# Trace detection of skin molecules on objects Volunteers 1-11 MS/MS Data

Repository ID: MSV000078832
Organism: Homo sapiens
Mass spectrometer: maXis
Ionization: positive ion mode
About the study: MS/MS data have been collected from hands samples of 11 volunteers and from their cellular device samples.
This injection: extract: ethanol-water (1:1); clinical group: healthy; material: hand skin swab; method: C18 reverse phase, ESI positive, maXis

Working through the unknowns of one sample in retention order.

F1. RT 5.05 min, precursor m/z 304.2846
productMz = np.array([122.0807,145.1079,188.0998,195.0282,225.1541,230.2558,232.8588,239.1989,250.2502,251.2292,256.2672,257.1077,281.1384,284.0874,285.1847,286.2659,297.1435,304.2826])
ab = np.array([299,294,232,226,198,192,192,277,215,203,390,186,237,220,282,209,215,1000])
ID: Mass differences fit 3 H2O to 250.2502. By mass alone: 122.0807 C4H12NO3+. No confident formula. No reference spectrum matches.

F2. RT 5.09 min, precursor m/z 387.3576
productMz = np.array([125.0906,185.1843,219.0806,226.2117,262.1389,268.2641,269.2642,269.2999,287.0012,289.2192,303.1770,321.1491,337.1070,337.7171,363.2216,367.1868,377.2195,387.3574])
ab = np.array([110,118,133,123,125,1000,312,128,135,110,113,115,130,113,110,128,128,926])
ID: No confident formula. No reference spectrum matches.

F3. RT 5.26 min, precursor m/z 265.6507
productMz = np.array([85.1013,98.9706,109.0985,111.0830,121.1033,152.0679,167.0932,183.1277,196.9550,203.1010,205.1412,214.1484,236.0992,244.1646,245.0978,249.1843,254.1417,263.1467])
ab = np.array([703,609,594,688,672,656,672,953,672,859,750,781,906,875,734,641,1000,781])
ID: No confident formula. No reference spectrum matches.
